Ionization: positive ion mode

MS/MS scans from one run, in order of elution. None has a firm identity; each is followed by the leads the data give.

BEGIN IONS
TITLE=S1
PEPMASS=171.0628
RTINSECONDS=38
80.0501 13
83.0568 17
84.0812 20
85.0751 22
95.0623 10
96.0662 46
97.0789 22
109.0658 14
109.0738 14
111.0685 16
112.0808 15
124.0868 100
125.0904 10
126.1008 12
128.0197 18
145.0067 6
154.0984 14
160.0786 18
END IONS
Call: Small ions: 80.0501 C5H6N+.

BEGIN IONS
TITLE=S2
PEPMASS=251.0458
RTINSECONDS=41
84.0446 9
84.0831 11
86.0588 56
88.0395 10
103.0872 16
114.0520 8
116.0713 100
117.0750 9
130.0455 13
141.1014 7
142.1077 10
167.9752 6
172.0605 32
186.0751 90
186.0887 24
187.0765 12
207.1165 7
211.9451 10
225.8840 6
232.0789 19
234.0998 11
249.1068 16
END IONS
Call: Small ions: 116.0713 C5H10NO2+, 103.0872 C4H11N2O+, 88.0395 C3H6NO2+, 86.0588 C4H8NO+.

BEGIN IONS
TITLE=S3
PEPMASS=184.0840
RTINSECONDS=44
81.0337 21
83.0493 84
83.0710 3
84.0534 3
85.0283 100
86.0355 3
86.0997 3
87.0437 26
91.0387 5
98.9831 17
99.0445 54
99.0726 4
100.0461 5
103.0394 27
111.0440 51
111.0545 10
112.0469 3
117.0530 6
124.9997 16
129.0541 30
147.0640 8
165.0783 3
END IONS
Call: Small ions: 117.0530 C5H9O3+. Candidate ion formulas, none certain: C5H14NO6+, score 0.13.

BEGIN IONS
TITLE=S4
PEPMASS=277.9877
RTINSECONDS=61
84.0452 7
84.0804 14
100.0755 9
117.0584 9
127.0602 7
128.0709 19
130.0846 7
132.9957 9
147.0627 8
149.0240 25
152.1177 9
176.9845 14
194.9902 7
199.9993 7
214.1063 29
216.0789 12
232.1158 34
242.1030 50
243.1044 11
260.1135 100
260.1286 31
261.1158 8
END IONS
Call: No annotation.

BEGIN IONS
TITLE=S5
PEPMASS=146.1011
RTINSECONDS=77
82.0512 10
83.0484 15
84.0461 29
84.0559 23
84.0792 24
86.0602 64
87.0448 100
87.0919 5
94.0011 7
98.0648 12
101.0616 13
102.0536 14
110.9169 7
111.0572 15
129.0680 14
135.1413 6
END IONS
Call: Not annotated.

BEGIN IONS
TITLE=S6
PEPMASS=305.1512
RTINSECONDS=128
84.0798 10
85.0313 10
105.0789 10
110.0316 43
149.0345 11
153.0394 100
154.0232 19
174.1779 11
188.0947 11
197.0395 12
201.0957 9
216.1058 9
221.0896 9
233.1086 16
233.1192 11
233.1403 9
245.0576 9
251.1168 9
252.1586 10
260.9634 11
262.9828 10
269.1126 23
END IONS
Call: Small ions: 84.0798 C5H10N+.

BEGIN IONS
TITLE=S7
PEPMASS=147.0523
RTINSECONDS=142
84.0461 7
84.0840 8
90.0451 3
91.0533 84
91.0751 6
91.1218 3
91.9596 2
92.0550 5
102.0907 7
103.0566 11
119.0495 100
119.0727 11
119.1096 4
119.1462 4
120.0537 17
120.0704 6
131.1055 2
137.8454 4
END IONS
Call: Small ions: 84.0461 C4H6NO+.

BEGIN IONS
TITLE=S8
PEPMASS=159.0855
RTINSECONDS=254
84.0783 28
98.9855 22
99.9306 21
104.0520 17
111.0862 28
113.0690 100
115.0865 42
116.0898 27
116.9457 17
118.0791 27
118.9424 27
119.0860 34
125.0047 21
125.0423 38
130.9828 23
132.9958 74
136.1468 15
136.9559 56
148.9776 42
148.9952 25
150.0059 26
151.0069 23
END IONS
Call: Unknown.

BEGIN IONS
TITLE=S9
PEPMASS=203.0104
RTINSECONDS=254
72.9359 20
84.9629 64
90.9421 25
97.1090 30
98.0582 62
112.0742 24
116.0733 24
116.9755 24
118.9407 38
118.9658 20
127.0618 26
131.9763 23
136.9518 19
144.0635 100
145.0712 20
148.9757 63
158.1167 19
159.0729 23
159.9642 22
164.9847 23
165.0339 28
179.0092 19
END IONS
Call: Precursor loses 3 H2O to 148.9757.

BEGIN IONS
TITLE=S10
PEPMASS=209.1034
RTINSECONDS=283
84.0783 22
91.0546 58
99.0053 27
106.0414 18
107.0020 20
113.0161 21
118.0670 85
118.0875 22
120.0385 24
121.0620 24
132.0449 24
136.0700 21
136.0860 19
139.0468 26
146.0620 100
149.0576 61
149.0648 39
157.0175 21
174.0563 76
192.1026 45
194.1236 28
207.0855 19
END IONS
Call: Small ions: 118.0875 C5H12NO2+.

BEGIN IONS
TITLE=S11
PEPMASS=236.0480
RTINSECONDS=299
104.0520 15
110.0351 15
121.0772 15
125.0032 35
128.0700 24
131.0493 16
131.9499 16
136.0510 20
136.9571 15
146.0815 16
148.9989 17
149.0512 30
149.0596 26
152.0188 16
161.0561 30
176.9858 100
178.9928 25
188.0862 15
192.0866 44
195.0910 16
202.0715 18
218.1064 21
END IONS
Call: No annotation.

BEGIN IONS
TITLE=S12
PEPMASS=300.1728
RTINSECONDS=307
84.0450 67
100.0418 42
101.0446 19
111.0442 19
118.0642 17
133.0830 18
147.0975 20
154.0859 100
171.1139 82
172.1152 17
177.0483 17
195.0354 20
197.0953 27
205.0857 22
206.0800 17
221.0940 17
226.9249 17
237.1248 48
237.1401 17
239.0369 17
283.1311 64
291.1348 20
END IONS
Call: Candidate ion formulas, none certain: C17H22N3O2+, score 0.57. Top candidate: [M+H]+ of C17H21N3O2. Assuming C17H22N3O2+: peaks explained: 237.1401 C16H17N2+, 197.0953 C14H13O+, 171.1139 C8H15N2O2+, 154.0859 C8H12NO2+, 118.0642 C8H8N+, 111.0442 C6H7O2+, 84.0450 C4H6NO+.

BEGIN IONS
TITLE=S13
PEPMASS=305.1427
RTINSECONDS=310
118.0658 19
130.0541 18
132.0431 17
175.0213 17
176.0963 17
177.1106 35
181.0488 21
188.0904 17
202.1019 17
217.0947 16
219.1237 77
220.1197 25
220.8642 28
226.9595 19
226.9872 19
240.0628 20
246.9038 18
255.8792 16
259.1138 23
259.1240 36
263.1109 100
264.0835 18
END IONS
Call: Precursor loses C5H7NO3 to 176.0963.

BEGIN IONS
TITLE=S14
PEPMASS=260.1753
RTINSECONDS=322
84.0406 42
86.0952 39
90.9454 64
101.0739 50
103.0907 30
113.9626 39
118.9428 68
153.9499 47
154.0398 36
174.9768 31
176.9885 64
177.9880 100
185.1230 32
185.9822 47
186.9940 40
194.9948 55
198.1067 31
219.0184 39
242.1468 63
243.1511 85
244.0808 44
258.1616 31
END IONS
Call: Small ions: 86.0952 C5H12N+. Often a marker: 86.0952 (leucine or isoleucine immonium); isomers are possible.

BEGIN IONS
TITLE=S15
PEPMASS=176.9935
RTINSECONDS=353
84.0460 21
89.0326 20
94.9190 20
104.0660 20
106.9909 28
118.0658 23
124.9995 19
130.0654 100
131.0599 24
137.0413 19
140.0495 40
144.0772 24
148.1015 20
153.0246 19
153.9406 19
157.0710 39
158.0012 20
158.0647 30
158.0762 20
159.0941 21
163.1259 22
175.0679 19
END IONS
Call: No annotation.
